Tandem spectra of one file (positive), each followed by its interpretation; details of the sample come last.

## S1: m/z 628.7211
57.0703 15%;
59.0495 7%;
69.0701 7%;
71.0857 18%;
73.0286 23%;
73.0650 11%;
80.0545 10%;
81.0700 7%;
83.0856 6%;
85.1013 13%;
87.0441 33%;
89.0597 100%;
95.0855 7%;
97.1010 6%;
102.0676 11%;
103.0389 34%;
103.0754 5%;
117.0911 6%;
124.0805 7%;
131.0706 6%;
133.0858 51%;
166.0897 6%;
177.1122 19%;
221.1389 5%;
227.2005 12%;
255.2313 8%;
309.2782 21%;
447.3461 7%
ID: Low-mass fragments fit 103.0389 C4H7O3+, 89.0597 C4H9O2+, 87.0441 C4H7O2+, 85.1013 C6H13+, 73.0650 C4H9O+, 73.0286 C3H5O2+, 71.0857 C5H11+, 57.0703 C4H9+. Observed at 7.2 min.

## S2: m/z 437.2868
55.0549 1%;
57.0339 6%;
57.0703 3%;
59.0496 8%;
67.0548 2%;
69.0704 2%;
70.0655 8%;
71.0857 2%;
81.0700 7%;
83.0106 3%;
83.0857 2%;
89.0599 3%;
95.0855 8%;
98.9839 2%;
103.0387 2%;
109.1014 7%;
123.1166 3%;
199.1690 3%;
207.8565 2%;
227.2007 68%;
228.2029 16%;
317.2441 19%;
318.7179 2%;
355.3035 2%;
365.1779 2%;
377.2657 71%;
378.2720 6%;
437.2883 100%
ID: Mass differences fit C2H4O2 to 377.2657. Low-mass fragments fit 109.1014 C8H13+, 95.0855 C7H11+, 81.0700 C6H9+, 70.0655 C4H8N+, 59.0496 C3H7O+, 57.0339 C3H5O+. Observed at 7.5 min.

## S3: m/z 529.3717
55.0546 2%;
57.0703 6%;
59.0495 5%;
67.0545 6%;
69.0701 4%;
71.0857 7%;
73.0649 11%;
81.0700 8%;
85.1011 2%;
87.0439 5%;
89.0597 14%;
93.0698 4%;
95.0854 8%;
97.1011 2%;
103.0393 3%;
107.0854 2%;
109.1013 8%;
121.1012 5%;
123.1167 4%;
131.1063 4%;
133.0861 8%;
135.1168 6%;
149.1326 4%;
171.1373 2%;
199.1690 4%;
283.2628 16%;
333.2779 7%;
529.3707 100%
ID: Formula candidates: C29H53O8+ (score 0.71, explains 100%). If right, neutral C29H52O8, [M+H]+. Low-mass fragments fit 135.1168 C10H15+, 109.1013 C8H13+, 95.0854 C7H11+, 89.0597 C4H9O2+, 81.0700 C6H9+, 73.0649 C4H9O+, 71.0857 C5H11+, 67.0545 C5H7+. Observed at 7.6 min.

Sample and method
Species: Homo sapiens
Mass spectrometer: Q Exactive
Study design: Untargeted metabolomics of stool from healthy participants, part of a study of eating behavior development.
Sample metadata: material: stool; extract: ethanol-water (9:1); clinical group: healthy; method: C18 RP-UHPLC, Q Exactive, positive mode
Study: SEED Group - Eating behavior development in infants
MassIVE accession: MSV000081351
